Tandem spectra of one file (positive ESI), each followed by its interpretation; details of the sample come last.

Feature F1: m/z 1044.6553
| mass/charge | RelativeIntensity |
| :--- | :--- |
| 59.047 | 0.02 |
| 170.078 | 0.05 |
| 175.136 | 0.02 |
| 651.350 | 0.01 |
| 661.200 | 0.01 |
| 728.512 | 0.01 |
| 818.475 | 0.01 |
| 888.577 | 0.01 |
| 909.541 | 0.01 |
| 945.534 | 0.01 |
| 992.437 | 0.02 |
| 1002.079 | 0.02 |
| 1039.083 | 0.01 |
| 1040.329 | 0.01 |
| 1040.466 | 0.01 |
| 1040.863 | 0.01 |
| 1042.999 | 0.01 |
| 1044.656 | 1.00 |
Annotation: Likely Surfactin, CCCCCCCCCCCC1CC(=O)NC(CCC(=O)O)C(=O)NC(CC(C)C)C(=O)NC(CC(C)C)C(=O)NC(C(C)C)C(=O)NC(CC(=O)O)C(=O)NC(CC(C)C)C(=O)NC(CC(C)C)C(=O)O1 or a close isomer (C52H91N7O13, [M+Na]+). This scan alone may not settle the call. Retention 185 s.
Candidates for C52H91N7O13 [M+Na]+, with the chance of each: Surfactin, CCCCCCCCCCCC1CC(=O)NC(CCC(=O)O)C(=O)NC(CC(C)C)C(=O)NC(CC(C)C)C(=O)NC(C(C)C)C(=O)NC(CC(=O)O)C(=O)NC(CC(C)C)C(=O)NC(CC(C)C)C(=O)O1 (15%); Surfactin B, CC(C)CCCCCCCCC1CC(=O)NC(CCC(=O)O)C(=O)NC(CC(C)C)C(=O)NC(CC(C)C)C(=O)NC(C(C)C)C(=O)NC(CC(=O)O)C(=O)NC(CC(C)C)C(=O)NC(CC(C)C)C(=O)O1 (9%); [Leu4]Surfactin, CC(C)CCCCCCCC1CC(=O)NC(CCC(=O)O)C(=O)NC(CC(C)C)C(=O)NC(CC(C)C)C(=O)NC(CC(C)C)C(=O)NC(CC(=O)O)C(=O)NC(CC(C)C)C(=O)NC(CC(C)C)C(=O)O1 (3%); something else (73%)

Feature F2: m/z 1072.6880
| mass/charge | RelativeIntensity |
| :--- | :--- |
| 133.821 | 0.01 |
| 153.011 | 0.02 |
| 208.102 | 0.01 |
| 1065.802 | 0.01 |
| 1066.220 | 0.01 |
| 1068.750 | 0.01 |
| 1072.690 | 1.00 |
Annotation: Tentative composition C54H95N7NaO13+. This scan alone may not settle the call. Retention 180 s.

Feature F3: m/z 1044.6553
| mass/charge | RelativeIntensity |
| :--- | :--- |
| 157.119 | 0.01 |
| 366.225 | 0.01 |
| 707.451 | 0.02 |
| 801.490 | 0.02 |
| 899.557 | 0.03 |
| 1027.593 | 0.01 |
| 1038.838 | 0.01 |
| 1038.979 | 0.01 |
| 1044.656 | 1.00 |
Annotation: Likely Surfactin, CCCCCCCCCCCC1CC(=O)NC(CCC(=O)O)C(=O)NC(CC(C)C)C(=O)NC(CC(C)C)C(=O)NC(C(C)C)C(=O)NC(CC(=O)O)C(=O)NC(CC(C)C)C(=O)NC(CC(C)C)C(=O)O1 or a close isomer (C52H91N7O13, [M+Na]+). This scan alone may not settle the call. Retention 185 s.
Candidates for C52H91N7O13 [M+Na]+, with the chance of each: Surfactin, CCCCCCCCCCCC1CC(=O)NC(CCC(=O)O)C(=O)NC(CC(C)C)C(=O)NC(CC(C)C)C(=O)NC(C(C)C)C(=O)NC(CC(=O)O)C(=O)NC(CC(C)C)C(=O)NC(CC(C)C)C(=O)O1 (15%); Surfactin B, CC(C)CCCCCCCCC1CC(=O)NC(CCC(=O)O)C(=O)NC(CC(C)C)C(=O)NC(CC(C)C)C(=O)NC(C(C)C)C(=O)NC(CC(=O)O)C(=O)NC(CC(C)C)C(=O)NC(CC(C)C)C(=O)O1 (9%); [Leu4]Surfactin, CC(C)CCCCCCCC1CC(=O)NC(CCC(=O)O)C(=O)NC(CC(C)C)C(=O)NC(CC(C)C)C(=O)NC(CC(C)C)C(=O)NC(CC(=O)O)C(=O)NC(CC(C)C)C(=O)NC(CC(C)C)C(=O)O1 (3%); something else (73%)

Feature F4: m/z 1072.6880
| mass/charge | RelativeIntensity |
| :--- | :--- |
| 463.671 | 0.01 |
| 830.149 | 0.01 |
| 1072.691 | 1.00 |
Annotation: Tentative composition C54H95N7NaO13+. This scan alone may not settle the call. Retention 179 s.

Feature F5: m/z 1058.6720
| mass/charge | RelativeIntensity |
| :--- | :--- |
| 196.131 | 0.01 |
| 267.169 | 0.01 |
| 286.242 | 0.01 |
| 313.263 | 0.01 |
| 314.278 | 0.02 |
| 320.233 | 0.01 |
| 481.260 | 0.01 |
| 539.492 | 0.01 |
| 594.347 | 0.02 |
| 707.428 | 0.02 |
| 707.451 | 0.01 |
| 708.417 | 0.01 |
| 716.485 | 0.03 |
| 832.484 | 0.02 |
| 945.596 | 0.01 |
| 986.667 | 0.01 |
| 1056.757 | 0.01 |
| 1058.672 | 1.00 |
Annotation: C53H93N7NaO13+; most likely C53H93N7O13 as [M+Na]+. No structure assigned. Class: Peptidomimetics. Retention 179 s.

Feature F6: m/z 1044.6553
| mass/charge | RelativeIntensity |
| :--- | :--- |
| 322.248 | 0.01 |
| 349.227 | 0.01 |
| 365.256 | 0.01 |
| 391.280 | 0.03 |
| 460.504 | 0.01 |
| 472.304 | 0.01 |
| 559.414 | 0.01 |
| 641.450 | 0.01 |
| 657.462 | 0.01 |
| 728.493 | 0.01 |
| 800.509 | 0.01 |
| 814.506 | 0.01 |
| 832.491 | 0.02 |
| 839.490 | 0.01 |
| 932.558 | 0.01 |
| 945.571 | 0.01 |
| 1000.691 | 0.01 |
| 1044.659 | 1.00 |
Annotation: Likely Surfactin B, CC(C)CCCCCCCCC1CC(=O)NC(CCC(=O)O)C(=O)NC(CC(C)C)C(=O)NC(CC(C)C)C(=O)NC(C(C)C)C(=O)NC(CC(=O)O)C(=O)NC(CC(C)C)C(=O)NC(CC(C)C)C(=O)O1 or a close isomer (C52H91N7O13, [M+Na]+). Class: Peptidomimetics. This scan alone may not settle the call. Retention 180 s.

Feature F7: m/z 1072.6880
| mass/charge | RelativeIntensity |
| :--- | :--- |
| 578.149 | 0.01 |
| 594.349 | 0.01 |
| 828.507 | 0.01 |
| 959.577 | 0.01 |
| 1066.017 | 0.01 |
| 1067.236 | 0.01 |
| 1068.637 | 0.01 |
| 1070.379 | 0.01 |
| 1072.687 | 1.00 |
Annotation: Tentative composition C54H95N7NaO13+. This scan alone may not settle the call. Retention 180 s.

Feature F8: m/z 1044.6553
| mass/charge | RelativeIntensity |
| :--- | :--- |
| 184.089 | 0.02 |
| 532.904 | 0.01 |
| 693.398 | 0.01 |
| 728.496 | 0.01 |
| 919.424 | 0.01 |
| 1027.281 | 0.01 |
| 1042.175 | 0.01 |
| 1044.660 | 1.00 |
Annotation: Likely Surfactin B, CC(C)CCCCCCCCC1CC(=O)NC(CCC(=O)O)C(=O)NC(CC(C)C)C(=O)NC(CC(C)C)C(=O)NC(C(C)C)C(=O)NC(CC(=O)O)C(=O)NC(CC(C)C)C(=O)NC(CC(C)C)C(=O)O1 or a close isomer (C52H91N7O13, [M+Na]+). Class: Peptidomimetics. This scan alone may not settle the call. Retention 182 s.
Candidates for C52H91N7O13 [M+Na]+, with the chance of each: Surfactin B, CC(C)CCCCCCCCC1CC(=O)NC(CCC(=O)O)C(=O)NC(CC(C)C)C(=O)NC(CC(C)C)C(=O)NC(C(C)C)C(=O)NC(CC(=O)O)C(=O)NC(CC(C)C)C(=O)NC(CC(C)C)C(=O)O1 (35%); Surfactin, CCCCCCCCCCCC1CC(=O)NC(CCC(=O)O)C(=O)NC(CC(C)C)C(=O)NC(CC(C)C)C(=O)NC(C(C)C)C(=O)NC(CC(=O)O)C(=O)NC(CC(C)C)C(=O)NC(CC(C)C)C(=O)O1 (8%); something else (57%)

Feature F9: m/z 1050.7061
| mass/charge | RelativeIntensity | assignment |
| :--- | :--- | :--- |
| 273.163 | 0.05 |  |
| 356.272 | 0.01 | C22H34N3O+ |
| 393.102 | 0.01 |  |
| 397.998 | 0.04 |  |
| 439.527 | 0.01 |  |
| 521.786 | 0.02 |  |
| 573.354 | 0.01 |  |
| 624.479 | 0.02 |  |
| 672.432 | 0.04 |  |
| 685.457 | 0.05 |  |
| 686.438 | 0.03 |  |
| 709.503 | 0.01 |  |
| 1022.690 | 0.01 |  |
| 1032.706 | 0.02 |  |
| 1033.717 | 0.02 |  |
| 1046.040 | 0.01 |  |
| 1047.772 | 0.01 |  |
| 1050.704 | 1.00 | C54H96N7O13+ precursor |
Annotation: Tentatively Surfactin D, CC(C)CCCCCCCCCCC1CC(=O)NC(CCC(=O)O)C(=O)NC(CC(C)C)C(=O)NC(CC(C)C)C(=O)NC(C(C)C)C(=O)NC(CC(=O)O)C(=O)NC(CC(C)C)C(=O)NC(CC(C)C)C(=O)O1 or a related isomer (C54H95N7O13, [M+H]+). This scan alone may not settle the call. Retention 179 s.

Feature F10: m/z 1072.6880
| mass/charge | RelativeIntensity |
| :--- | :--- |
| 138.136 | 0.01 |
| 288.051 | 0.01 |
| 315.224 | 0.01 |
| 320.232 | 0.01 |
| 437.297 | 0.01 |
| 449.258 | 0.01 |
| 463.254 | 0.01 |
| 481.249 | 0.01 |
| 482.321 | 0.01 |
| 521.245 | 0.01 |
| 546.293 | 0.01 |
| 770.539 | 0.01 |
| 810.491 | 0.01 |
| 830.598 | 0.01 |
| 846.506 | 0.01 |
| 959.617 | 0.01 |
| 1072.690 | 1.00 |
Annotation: Tentatively Surfactin D, CC(C)CCCCCCCCCCC1CC(=O)NC(CCC(=O)O)C(=O)NC(CC(C)C)C(=O)NC(CC(C)C)C(=O)NC(C(C)C)C(=O)NC(CC(=O)O)C(=O)NC(CC(C)C)C(=O)NC(CC(C)C)C(=O)O1 or a related isomer (C54H95N7O13, [M+Na]+). This scan alone may not settle the call. Retention 179 s.
Candidates for C54H95N7O13 [M+Na]+, with the chance of each: Surfactin D, CC(C)CCCCCCCCCCC1CC(=O)NC(CCC(=O)O)C(=O)NC(CC(C)C)C(=O)NC(CC(C)C)C(=O)NC(C(C)C)C(=O)NC(CC(=O)O)C(=O)NC(CC(C)C)C(=O)NC(CC(C)C)C(=O)O1 (13%); something else (87%)

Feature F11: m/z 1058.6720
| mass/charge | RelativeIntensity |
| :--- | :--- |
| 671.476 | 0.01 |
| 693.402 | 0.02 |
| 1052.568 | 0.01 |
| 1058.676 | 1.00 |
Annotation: Tentatively CC(C)CCCCCCCCCCC1OC(=O)C(CC(C)C)NC(=O)C(CC(C)C)NC(=O)C(CC(=O)O)NC(=O)C(C(C)C)NC(=O)C(CC(C)C)NC(=O)C(CC(C)C)NC(=O)C(CCC(=O)O)NC1=O or a related isomer (C53H93N7O13, [M+Na]+). Class: Peptidomimetics. This scan alone may not settle the call. Retention 178 s.
Candidates for C53H93N7O13 [M+Na]+, with the chance of each: Surfactin C, CC(C)CCCCCCCCCC1CC(O)=NC(CCC(=O)O)C(O)=NC(CC(C)C)C(O)=NC(CC(C)C)C(O)=NC(C(C)C)C(O)=NC(CC(=O)O)C(O)=NC(CC(C)C)C(O)=NC(CC(C)C)C(=O)O1 (30%); CC(C)CCCCCCCCCCC1OC(=O)C(CC(C)C)NC(=O)C(CC(C)C)NC(=O)C(CC(=O)O)NC(=O)C(C(C)C)NC(=O)C(CC(C)C)NC(=O)C(CC(C)C)NC(=O)C(CCC(=O)O)NC1=O (4%); something else (66%)

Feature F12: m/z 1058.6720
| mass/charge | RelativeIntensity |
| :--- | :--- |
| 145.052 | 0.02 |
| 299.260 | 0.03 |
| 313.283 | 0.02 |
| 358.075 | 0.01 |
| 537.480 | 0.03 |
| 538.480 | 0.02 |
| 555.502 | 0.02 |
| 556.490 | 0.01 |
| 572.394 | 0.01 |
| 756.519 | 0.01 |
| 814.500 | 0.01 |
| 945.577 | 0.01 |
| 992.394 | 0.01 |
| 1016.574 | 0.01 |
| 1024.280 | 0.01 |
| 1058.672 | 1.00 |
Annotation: Tentatively Surfactin C, CC(C)CCCCCCCCCC1CC(O)=NC(CCC(=O)O)C(O)=NC(CC(C)C)C(O)=NC(CC(C)C)C(O)=NC(C(C)C)C(O)=NC(CC(=O)O)C(O)=NC(CC(C)C)C(O)=NC(CC(C)C)C(=O)O1 or a related isomer (C53H93N7O13, [M+Na]+). Retention 181 s.
Candidates for C53H93N7O13 [M+Na]+, with the chance of each: Surfactin C, CC(C)CCCCCCCCCC1CC(O)=NC(CCC(=O)O)C(O)=NC(CC(C)C)C(O)=NC(CC(C)C)C(O)=NC(C(C)C)C(O)=NC(CC(=O)O)C(O)=NC(CC(C)C)C(O)=NC(CC(C)C)C(=O)O1 (39%); something else (61%)

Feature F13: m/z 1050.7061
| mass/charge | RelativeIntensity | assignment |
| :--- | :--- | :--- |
| 84.040 | 0.04 |  |
| 86.095 | 0.03 | C5H12N+ |
| 130.053 | 0.04 |  |
| 328.173 | 0.02 |  |
| 380.269 | 0.03 | C24H34N3O+ |
| 427.245 | 0.02 |  |
| 441.277 | 0.03 |  |
| 610.446 | 0.03 |  |
| 671.428 | 0.05 |  |
| 672.440 | 0.03 |  |
| 679.458 | 0.03 |  |
| 685.447 | 0.05 |  |
| 686.440 | 0.05 |  |
| 724.518 | 0.02 |  |
| 1023.703 | 0.02 |  |
| 1032.700 | 0.03 | C54H94N7O12+ loss of H2O |
| 1033.720 | 0.03 |  |
| 1050.704 | 1.00 | C54H96N7O13+ precursor |
Annotation: Tentatively Surfactin D, CC(C)CCCCCCCCCCC1CC(=O)NC(CCC(=O)O)C(=O)NC(CC(C)C)C(=O)NC(CC(C)C)C(=O)NC(C(C)C)C(=O)NC(CC(=O)O)C(=O)NC(CC(C)C)C(=O)NC(CC(C)C)C(=O)O1 or a related isomer (C54H95N7O13, [M+H]+). Class: Peptidomimetics. Retention 179 s.

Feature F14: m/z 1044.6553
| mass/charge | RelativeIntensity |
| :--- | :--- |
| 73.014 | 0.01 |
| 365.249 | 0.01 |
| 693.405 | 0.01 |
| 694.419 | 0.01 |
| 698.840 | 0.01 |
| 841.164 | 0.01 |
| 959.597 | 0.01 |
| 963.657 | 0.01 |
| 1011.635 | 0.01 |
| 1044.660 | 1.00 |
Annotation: Tentatively Surfactin B, CC(C)CCCCCCCCC1CC(=O)NC(CCC(=O)O)C(=O)NC(CC(C)C)C(=O)NC(CC(C)C)C(=O)NC(C(C)C)C(=O)NC(CC(=O)O)C(=O)NC(CC(C)C)C(=O)NC(CC(C)C)C(=O)O1 or a related isomer (C52H91N7O13, [M+Na]+). Retention 180 s.
Candidates for C52H91N7O13 [M+Na]+, with the chance of each: Surfactin B, CC(C)CCCCCCCCC1CC(=O)NC(CCC(=O)O)C(=O)NC(CC(C)C)C(=O)NC(CC(C)C)C(=O)NC(C(C)C)C(=O)NC(CC(=O)O)C(=O)NC(CC(C)C)C(=O)NC(CC(C)C)C(=O)O1 (20%); Surfactin, CCCCCCCCCCCC1CC(=O)NC(CCC(=O)O)C(=O)NC(CC(C)C)C(=O)NC(CC(C)C)C(=O)NC(C(C)C)C(=O)NC(CC(=O)O)C(=O)NC(CC(C)C)C(=O)NC(CC(C)C)C(=O)O1 (7%); something else (73%)

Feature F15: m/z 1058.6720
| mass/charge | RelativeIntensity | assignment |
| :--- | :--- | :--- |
| 212.083 | 0.02 |  |
| 285.237 | 0.02 |  |
| 289.084 | 0.01 |  |
| 299.256 | 0.01 |  |
| 345.292 | 0.02 | C22H37N2O+ |
| 437.087 | 0.01 |  |
| 520.697 | 0.01 |  |
| 537.481 | 0.01 |  |
| 538.489 | 0.01 |  |
| 743.538 | 0.01 |  |
| 989.346 | 0.01 |  |
| 1026.980 | 0.01 |  |
| 1029.020 | 0.01 |  |
| 1043.579 | 0.01 |  |
| 1058.673 | 1.00 | C53H93N7NaO13+ precursor |
Annotation: Tentatively Surfactin C, CC(C)CCCCCCCCCC1CC(O)=NC(CCC(=O)O)C(O)=NC(CC(C)C)C(O)=NC(CC(C)C)C(O)=NC(C(C)C)C(O)=NC(CC(=O)O)C(O)=NC(CC(C)C)C(O)=NC(CC(C)C)C(=O)O1 or a related isomer (C53H93N7O13, [M+Na]+). Retention 180 s.
Candidates for C53H93N7O13 [M+Na]+, with the chance of each: Surfactin C, CC(C)CCCCCCCCCC1CC(O)=NC(CCC(=O)O)C(O)=NC(CC(C)C)C(O)=NC(CC(C)C)C(O)=NC(C(C)C)C(O)=NC(CC(=O)O)C(O)=NC(CC(C)C)C(O)=NC(CC(C)C)C(=O)O1 (39%); something else (61%)

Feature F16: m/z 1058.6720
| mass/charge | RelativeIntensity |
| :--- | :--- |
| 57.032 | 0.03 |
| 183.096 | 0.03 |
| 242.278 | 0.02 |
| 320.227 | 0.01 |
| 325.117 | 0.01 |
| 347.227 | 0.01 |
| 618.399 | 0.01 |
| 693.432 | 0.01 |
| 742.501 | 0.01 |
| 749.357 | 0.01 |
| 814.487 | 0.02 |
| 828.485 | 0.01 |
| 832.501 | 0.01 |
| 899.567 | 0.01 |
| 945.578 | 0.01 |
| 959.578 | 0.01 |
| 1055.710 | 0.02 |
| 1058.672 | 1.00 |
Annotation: Tentatively CC(C)CCCCCCCCCCC1OC(=O)C(CC(C)C)NC(=O)C(CC(C)C)NC(=O)C(CC(=O)O)NC(=O)C(C(C)C)NC(=O)C(CC(C)C)NC(=O)C(CC(C)C)NC(=O)C(CCC(=O)O)NC1=O or a related isomer (C53H93N7O13, [M+Na]+). Class: Peptidomimetics. Retention 178 s.
Candidates for C53H93N7O13 [M+Na]+, with the chance of each: Surfactin C, CC(C)CCCCCCCCCC1CC(O)=NC(CCC(=O)O)C(O)=NC(CC(C)C)C(O)=NC(CC(C)C)C(O)=NC(C(C)C)C(O)=NC(CC(=O)O)C(O)=NC(CC(C)C)C(O)=NC(CC(C)C)C(=O)O1 (30%); CC(C)CCCCCCCCCCC1OC(=O)C(CC(C)C)NC(=O)C(CC(C)C)NC(=O)C(CC(=O)O)NC(=O)C(C(C)C)NC(=O)C(CC(C)C)NC(=O)C(CC(C)C)NC(=O)C(CCC(=O)O)NC1=O (4%); something else (66%)

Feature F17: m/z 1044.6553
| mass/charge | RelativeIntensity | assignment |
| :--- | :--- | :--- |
| 184.096 | 0.01 | C9H14NO3+ |
| 304.233 | 0.01 |  |
| 396.192 | 0.01 |  |
| 657.441 | 0.02 |  |
| 933.603 | 0.01 |  |
| 972.667 | 0.01 |  |
| 1044.660 | 1.00 | C52H91N7NaO13+ precursor |
Annotation: Tentative composition C52H91N7NaO13+. This scan alone may not settle the call. Retention 180 s.

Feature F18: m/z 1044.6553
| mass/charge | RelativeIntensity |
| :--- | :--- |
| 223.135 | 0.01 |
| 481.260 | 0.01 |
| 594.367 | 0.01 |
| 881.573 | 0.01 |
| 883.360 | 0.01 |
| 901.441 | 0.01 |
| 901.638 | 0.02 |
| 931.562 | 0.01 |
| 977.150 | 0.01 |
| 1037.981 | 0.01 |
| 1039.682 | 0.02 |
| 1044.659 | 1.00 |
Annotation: Tentative composition C52H91N7NaO13+. This scan alone may not settle the call. Retention 182 s.

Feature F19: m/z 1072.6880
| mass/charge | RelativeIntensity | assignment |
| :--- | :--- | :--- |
| 72.079 | 0.01 | C4H10N+ |
| 481.252 | 0.01 |  |
| 594.334 | 0.01 |  |
| 685.468 | 0.01 |  |
| 707.423 | 0.01 |  |
| 707.454 | 0.01 |  |
| 828.505 | 0.01 |  |
| 990.021 | 0.01 |  |
| 1072.695 | 1.00 | C54H95N7NaO13+ precursor |
Annotation: Tentatively Surfactin D, CC(C)CCCCCCCCCCC1CC(=O)NC(CCC(=O)O)C(=O)NC(CC(C)C)C(=O)NC(CC(C)C)C(=O)NC(C(C)C)C(=O)NC(CC(=O)O)C(=O)NC(CC(C)C)C(=O)NC(CC(C)C)C(=O)O1 or a related isomer (C54H95N7O13, [M+Na]+). This scan alone may not settle the call. Retention 178 s.
Candidates for C54H95N7O13 [M+Na]+, with the chance of each: Surfactin D, CC(C)CCCCCCCCCCC1CC(=O)NC(CCC(=O)O)C(=O)NC(CC(C)C)C(=O)NC(CC(C)C)C(=O)NC(C(C)C)C(=O)NC(CC(=O)O)C(=O)NC(CC(C)C)C(=O)NC(CC(C)C)C(=O)O1 (13%); something else (87%)

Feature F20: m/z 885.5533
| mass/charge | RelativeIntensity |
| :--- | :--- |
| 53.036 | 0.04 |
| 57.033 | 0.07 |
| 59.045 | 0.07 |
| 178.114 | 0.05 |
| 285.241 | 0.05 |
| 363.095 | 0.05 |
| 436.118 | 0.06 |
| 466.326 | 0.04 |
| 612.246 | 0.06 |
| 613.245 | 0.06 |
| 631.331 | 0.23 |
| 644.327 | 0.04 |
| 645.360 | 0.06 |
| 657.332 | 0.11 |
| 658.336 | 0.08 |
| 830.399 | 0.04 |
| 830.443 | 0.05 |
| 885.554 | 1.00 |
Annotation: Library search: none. Formula: undetermined. Small ions: 57.033 C3H5O+. Retention 183 s.

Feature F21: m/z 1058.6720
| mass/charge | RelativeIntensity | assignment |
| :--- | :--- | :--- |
| 85.027 | 0.01 |  |
| 152.035 | 0.02 |  |
| 163.060 | 0.01 |  |
| 198.109 | 0.02 |  |
| 267.162 | 0.01 | C16H19N4+ |
| 299.257 | 0.03 |  |
| 313.276 | 0.01 |  |
| 461.247 | 0.01 |  |
| 463.240 | 0.01 |  |
| 481.256 | 0.02 |  |
| 537.480 | 0.02 |  |
| 554.561 | 0.01 |  |
| 742.503 | 0.01 |  |
| 742.535 | 0.02 |  |
| 770.490 | 0.01 |  |
| 814.485 | 0.04 |  |
| 863.421 | 0.01 |  |
| 1058.674 | 1.00 | C53H93N7NaO13+ precursor |
Annotation: Tentative composition C53H93N7NaO13+. Class: Peptidomimetics. Retention 181 s.

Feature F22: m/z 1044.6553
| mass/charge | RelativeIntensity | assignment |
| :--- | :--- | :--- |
| 62.085 | 0.01 |  |
| 154.079 | 0.01 |  |
| 326.238 | 0.01 |  |
| 463.240 | 0.01 |  |
| 521.567 | 0.01 |  |
| 594.358 | 0.01 |  |
| 607.069 | 0.01 |  |
| 652.516 | 0.01 |  |
| 690.421 | 0.01 |  |
| 904.668 | 0.01 |  |
| 915.642 | 0.01 |  |
| 945.570 | 0.01 |  |
| 1026.642 | 0.01 | C52H89N7NaO12+ loss of H2O |
| 1029.598 | 0.01 |  |
| 1044.661 | 1.00 | C52H91N7NaO13+ precursor |
Annotation: Likely Surfactin, CCCCCCCCCCCC1CC(=O)NC(CCC(=O)O)C(=O)NC(CC(C)C)C(=O)NC(CC(C)C)C(=O)NC(C(C)C)C(=O)NC(CC(=O)O)C(=O)NC(CC(C)C)C(=O)NC(CC(C)C)C(=O)O1 or a close isomer (C52H91N7O13, [M+Na]+). This scan alone may not settle the call. Retention 183 s.
Candidates for C52H91N7O13 [M+Na]+, with the chance of each: Surfactin, CCCCCCCCCCCC1CC(=O)NC(CCC(=O)O)C(=O)NC(CC(C)C)C(=O)NC(CC(C)C)C(=O)NC(C(C)C)C(=O)NC(CC(=O)O)C(=O)NC(CC(C)C)C(=O)NC(CC(C)C)C(=O)O1 (15%); Surfactin B, CC(C)CCCCCCCCC1CC(=O)NC(CCC(=O)O)C(=O)NC(CC(C)C)C(=O)NC(CC(C)C)C(=O)NC(C(C)C)C(=O)NC(CC(=O)O)C(=O)NC(CC(C)C)C(=O)NC(CC(C)C)C(=O)O1 (9%); [Leu4]Surfactin, CC(C)CCCCCCCC1CC(=O)NC(CCC(=O)O)C(=O)NC(CC(C)C)C(=O)NC(CC(C)C)C(=O)NC(CC(C)C)C(=O)NC(CC(=O)O)C(=O)NC(CC(C)C)C(=O)NC(CC(C)C)C(=O)O1 (3%); something else (73%)

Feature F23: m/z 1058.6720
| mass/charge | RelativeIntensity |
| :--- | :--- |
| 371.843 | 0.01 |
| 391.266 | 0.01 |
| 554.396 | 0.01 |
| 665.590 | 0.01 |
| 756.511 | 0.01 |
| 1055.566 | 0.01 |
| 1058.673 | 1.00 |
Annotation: Tentatively Surfactin C, CC(C)CCCCCCCCCC1CC(O)=NC(CCC(=O)O)C(O)=NC(CC(C)C)C(O)=NC(CC(C)C)C(O)=NC(C(C)C)C(O)=NC(CC(=O)O)C(O)=NC(CC(C)C)C(O)=NC(CC(C)C)C(=O)O1 or a related isomer (C53H93N7O13, [M+Na]+). Retention 179 s.
Candidates for C53H93N7O13 [M+Na]+, with the chance of each: Surfactin C, CC(C)CCCCCCCCCC1CC(O)=NC(CCC(=O)O)C(O)=NC(CC(C)C)C(O)=NC(CC(C)C)C(O)=NC(C(C)C)C(O)=NC(CC(=O)O)C(O)=NC(CC(C)C)C(O)=NC(CC(C)C)C(=O)O1 (52%); something else (48%)

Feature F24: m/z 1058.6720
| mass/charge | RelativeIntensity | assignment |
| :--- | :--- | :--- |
| 144.124 | 0.01 | C5H14N5+ |
| 438.231 | 0.01 |  |
| 494.654 | 0.01 |  |
| 693.409 | 0.01 |  |
| 707.395 | 0.01 |  |
| 814.482 | 0.01 |  |
| 959.599 | 0.01 |  |
| 1004.853 | 0.01 |  |
| 1058.675 | 1.00 | C53H93N7NaO13+ precursor |
Annotation: C53H93N7NaO13+; most likely C53H93N7O13 as [M+Na]+. No structure assigned. Retention 178 s.

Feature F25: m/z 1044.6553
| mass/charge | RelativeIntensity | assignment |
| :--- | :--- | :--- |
| 59.050 | 0.02 | C3H7O+ |
| 116.047 | 0.03 | C6H7NNa+ |
| 182.076 | 0.01 |  |
| 252.184 | 0.02 |  |
| 365.245 | 0.02 |  |
| 481.275 | 0.02 |  |
| 493.156 | 0.02 |  |
| 558.377 | 0.03 |  |
| 574.300 | 0.02 |  |
| 592.293 | 0.02 |  |
| 629.059 | 0.01 |  |
| 694.415 | 0.01 |  |
| 707.419 | 0.02 |  |
| 742.483 | 0.02 |  |
| 800.471 | 0.02 |  |
| 860.500 | 0.01 |  |
| 931.552 | 0.01 |  |
| 1044.660 | 1.00 | C52H91N7NaO13+ precursor |
Annotation: Tentatively Surfactin B, CC(C)CCCCCCCCC1CC(=O)NC(CCC(=O)O)C(=O)NC(CC(C)C)C(=O)NC(CC(C)C)C(=O)NC(C(C)C)C(=O)NC(CC(=O)O)C(=O)NC(CC(C)C)C(=O)NC(CC(C)C)C(=O)O1 or a related isomer (C52H91N7O13, [M+Na]+). Retention 182 s.

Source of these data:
Organism or sample type: Antarctic bacteria
Mass spectrometer: Agilent QTOF
Treatment: sodium nitroprusside (SNP)
Medium: SCA
Title: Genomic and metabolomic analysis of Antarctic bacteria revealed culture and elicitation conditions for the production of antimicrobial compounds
Tags: Metabolome, Antarctic, Bacteria
Repository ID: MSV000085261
